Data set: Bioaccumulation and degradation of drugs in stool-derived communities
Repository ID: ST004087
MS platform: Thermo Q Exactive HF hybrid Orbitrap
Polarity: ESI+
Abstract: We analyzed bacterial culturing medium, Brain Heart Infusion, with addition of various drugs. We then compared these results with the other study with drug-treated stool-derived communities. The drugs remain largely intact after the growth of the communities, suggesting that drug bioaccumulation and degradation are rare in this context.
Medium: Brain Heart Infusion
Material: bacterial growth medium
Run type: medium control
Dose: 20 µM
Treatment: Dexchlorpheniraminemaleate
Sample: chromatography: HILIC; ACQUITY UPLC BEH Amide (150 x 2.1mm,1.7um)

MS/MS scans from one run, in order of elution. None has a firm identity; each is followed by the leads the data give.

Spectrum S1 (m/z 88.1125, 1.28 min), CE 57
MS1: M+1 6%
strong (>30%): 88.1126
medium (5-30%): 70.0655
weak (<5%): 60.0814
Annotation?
Ion C5H14N+, likely [M+H]+ of C5H13N; structure open.

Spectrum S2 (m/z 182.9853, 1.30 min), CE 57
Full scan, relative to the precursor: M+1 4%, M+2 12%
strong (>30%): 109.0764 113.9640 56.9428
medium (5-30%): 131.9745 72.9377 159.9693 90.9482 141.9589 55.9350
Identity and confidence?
Reads as inorganic or metal-containing ion.

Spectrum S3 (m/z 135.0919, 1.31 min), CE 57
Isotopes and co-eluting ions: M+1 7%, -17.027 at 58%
strong (>30%): 135.0918 [precursor]
medium (5-30%): 125.0712 80.0499 [C5H6N+ (loss of C3H5N)]
weak (<5%): 107.0606 [C6H7N2+ (loss of C2H4)] 66.0345 [C4H4N+ (loss of C4H7N)] 93.0451 [C5H5N2+ (loss of C3H6)] 120.0682 [C7H8N2+•] 94.0529 111.0556 133.0762 119.0600 [C7H7N2+ (loss of CH4)] 53.0392 [C4H5+ (loss of C4H6N2)] 52.0188 [C3H2N+ (loss of C5H9N)] 67.0292 [C3H3N2+ (loss of C5H8)]
What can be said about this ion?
Ion C8H11N2+, likely [M+H]+ of C8H10N2; structure open.
Possible structures for C8H10N2 [M+H]+ (probability): 0.12 5,6,7,8-tetrahydroquinoxaline, c1cnc2c(n1)CCCC2; 0.06 2-Allyl-6-methylpyrazine, C=CCc1cncc(C)n1; 0.82 something else

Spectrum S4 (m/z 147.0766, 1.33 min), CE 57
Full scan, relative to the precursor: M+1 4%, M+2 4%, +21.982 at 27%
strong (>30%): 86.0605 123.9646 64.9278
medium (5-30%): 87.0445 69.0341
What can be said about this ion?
Tentatively 4-Ureido-butyric acid, NC(=O)NCCCC(=O)O (C5H10N2O3, [M+H]+). Some main peaks are unassigned, so the spectrum may be mixed.

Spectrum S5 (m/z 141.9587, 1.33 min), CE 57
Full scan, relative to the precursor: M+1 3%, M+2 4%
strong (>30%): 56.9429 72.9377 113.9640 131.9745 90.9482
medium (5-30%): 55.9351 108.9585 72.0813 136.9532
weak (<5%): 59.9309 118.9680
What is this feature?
Reads as inorganic or metal-containing ion.

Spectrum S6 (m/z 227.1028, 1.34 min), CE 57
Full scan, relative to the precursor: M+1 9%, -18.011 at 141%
strong (>30%): 70.0657 [C4H8N+] 199.0869 209.0922 [C10H13N2O3+ (loss of H2O)] 84.0449 [C4H6NO+]
medium (5-30%): 181.0977 [C9H13N2O2+ (loss of CH2O2)] 154.0652 227.1040 [precursor] 149.9852 181.0769 173.0013 131.9745 125.0708 [C6H9N2O+] 128.0707 [C6H10NO2+ (loss of C4H5NO2)]
weak (<5%): 155.0610 [C10H7N2+ (loss of H8O4)] 149.0711 [C8H9N2O+ (loss of C2H6O3)] 72.9377
Which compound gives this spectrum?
Tentatively Cyclo(Pro-Glu), O=C(O)CCC1NC(=O)C2CCCN2C1=O or a related isomer (C10H14N2O4, [M+H]+). Likely class: Carboxylic acids and derivatives.
Possible structures for C10H14N2O4 [M+H]+ (probability): 0.57 Cyclo(Pro-Glu), O=C(O)CCC1NC(=O)C2CCCN2C1=O; 0.03 CC(C(=O)O)N1CC(=O)N2CCCC2C1=O; 0.40 something else

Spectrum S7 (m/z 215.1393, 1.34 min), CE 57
strong (>30%): 86.0969 [C5H12N+] 102.0554 [C4H8NO2+] 96.0529 95.0496 [C6H7O+] 142.0041 159.0308 137.0711 [C7H9N2O+ (loss of C3H10O2)]
medium (5-30%): 141.0007 56.0501 [C3H6N+] 158.0274 106.0484 53.0392 [C4H5+] 70.0657 [C4H8N+] 105.0451 [C6H5N2+] 215.1382 [precursor] 179.0816 197.0923 108.0686 [C6H8N2+•] 54.0426 125.0711 [C6H9N2O+ (loss of C4H10O2)] 109.0764 [C6H9N2+] 78.0426 51.0236 [C4H3+] 77.0392 [C6H5+] 121.0761 [C7H9N2+ (loss of C3H10O3)]
weak (<5%): 121.0650 [C8H9O+ (loss of C2H10N2O2)] 124.0633 135.0554 [C7H7N2O+ (loss of C3H12O2)]
Best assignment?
Ion C10H19N2O3+, likely [M+H]+ of C10H18N2O3; structure open. Likely class: Carboxylic acids and derivatives. The spectrum may be mixed.

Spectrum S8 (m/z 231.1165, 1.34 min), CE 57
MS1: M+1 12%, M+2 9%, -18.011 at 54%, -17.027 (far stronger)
strong (>30%): 86.0969 [C5H12N+] 128.1072 [C7H14NO+] 120.0810 [C8H10N+] 214.0895 [C10H16NO2S+ (loss of NH3)]
medium (5-30%): 95.0497 [C6H7O+] 158.0273 [C6H8NO2S+ (loss of C4H11N)] 132.1022 [C6H14NO2+ (loss of C4H5NS)] 114.0916 [C6H12NO+] 86.0603 [C4H8NO+] 84.0450 [C4H6NO+] 139.0503 [C6H7N2O2+ (loss of C4H12S)] 72.0813 [C4H10N+] 231.1126 141.0005 91.0547 [C7H7+] 105.0450 [C6H5N2+] 186.0918 167.0821 [C8H11N2O2+ (loss of C2H8S)] 103.0545 [C8H7+] 53.0392 [C4H5+] 149.1080 [C9H13N2+ (loss of CH6O2S)] 98.0318 70.0656 [C4H8N+] 195.0839 100.0394 [C4H6NO2+] 56.0501 [C3H6N+] 188.0685 213.0960
Best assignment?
Tentative composition C10H19N2O2S+.

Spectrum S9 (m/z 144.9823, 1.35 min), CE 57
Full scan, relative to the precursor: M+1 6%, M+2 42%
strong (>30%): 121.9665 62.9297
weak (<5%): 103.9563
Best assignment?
Reads as inorganic or metal-containing ion.

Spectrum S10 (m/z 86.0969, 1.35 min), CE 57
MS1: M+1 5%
strong (>30%): 86.0969 [precursor] 71.0736
medium (5-30%): 56.0501 [C3H6N+ (loss of C2H6)] 69.0341 69.0706 [C5H9+ (loss of NH3)] 57.0580
weak (<5%): 58.0657 [C3H8N+ (loss of C2H4)] 70.0656 [C4H8N+ (loss of CH4)]
Best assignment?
Tentative composition C5H12N+.
Possible structures (probability): 0.17 n,n,n-trimethylethenaminium, C=C[N+](C)(C)C as [M]+; 0.07 diethyl(methanidylidene)azanium, [CH-]=[N+](CC)CC as [M+H]+; 0.03 N-ethenyl-N-methylethanamine, C=CN(C)CC as [M+H]+; 0.73 something else

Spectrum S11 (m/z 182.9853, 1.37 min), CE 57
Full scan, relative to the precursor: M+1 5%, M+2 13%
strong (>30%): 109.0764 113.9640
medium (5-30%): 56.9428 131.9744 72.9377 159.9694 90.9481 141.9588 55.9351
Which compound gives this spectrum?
Reads as inorganic or metal-containing ion.

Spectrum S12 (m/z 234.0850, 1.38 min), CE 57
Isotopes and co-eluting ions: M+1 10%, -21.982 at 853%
strong (>30%): 234.0843 [precursor]
medium (5-30%): 114.0665 [C4H8N3O+]
weak (<5%): 188.1277 70.9243 217.1042 104.9366 102.0541
Best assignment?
Tentative composition C9H13N3NaO3+. Another ion of the same compound would help confirm this.

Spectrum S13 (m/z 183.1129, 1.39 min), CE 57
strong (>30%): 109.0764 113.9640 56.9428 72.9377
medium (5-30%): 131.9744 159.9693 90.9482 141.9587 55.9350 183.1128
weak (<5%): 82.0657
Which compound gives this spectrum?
Reads as inorganic or metal-containing ion. This scan alone may not settle the call. The spectrum may be mixed.

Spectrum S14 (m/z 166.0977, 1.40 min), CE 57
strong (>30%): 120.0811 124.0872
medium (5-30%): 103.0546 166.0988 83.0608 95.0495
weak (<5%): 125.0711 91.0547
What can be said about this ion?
Ion C8H12N3O+, likely [M+H]+ of C8H11N3O; structure open. The spectrum may be mixed.

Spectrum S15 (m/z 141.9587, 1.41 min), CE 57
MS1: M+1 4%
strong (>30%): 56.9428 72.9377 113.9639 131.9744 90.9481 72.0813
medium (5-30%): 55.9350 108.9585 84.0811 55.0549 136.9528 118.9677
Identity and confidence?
Reads as inorganic or metal-containing ion.

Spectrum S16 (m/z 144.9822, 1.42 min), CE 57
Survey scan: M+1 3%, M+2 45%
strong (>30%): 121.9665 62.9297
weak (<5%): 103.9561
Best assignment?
Reads as inorganic or metal-containing ion.

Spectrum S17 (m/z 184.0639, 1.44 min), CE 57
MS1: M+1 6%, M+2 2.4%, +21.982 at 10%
strong (>30%): 104.1074 [C5H14NO+ choline] 184.0640 [precursor]
medium (5-30%): 60.0814 [C3H10N+ protonated trimethylamine]
weak (<5%): 58.0657 [C3H8N+ dimethyliminium] 86.0969 [C5H12N+ (loss of H2O4S)]
Identity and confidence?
[M+H]+ of C5H13NO4S, probably choline sulfate, C[N+](C)(C)CCOS(=O)(=O)[O-]. Likely class: Organic sulfuric acids and derivatives.
Possible structures for C5H13NO4S [M+H]+ (probability): 0.82 choline sulfate, C[N+](C)(C)CCOS(=O)(=O)[O-]; 0.18 something else

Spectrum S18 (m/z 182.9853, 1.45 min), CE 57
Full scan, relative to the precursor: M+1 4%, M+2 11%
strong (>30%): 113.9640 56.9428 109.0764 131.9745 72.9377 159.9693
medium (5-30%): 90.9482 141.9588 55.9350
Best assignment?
Reads as inorganic or metal-containing ion.

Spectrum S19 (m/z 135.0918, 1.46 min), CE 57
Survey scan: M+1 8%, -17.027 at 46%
strong (>30%): 135.0918 [precursor]
medium (5-30%): 66.0344 [C4H4N+ (loss of C4H7N)] 125.0711
weak (<5%): 111.0556 80.0498 [C5H6N+ (loss of C3H5N)] 120.0683 [C7H8N2+•] 108.0810 [C7H10N+ (loss of HCN)] 93.0451 [C5H5N2+ (loss of C3H6)] 107.0603 [C6H7N2+ (loss of C2H4)] 94.0524 119.0601 [C7H7N2+ (loss of CH4)] 133.0755
What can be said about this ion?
Ion C8H11N2+, likely [M+H]+ of C8H10N2; structure open.
Possible structures for C8H10N2 [M+H]+ (probability): 0.13 5,6,7,8-tetrahydroquinoxaline, c1cnc2c(n1)CCCC2; 0.06 2-Allyl-6-methylpyrazine, C=CCc1cncc(C)n1; 0.81 something else
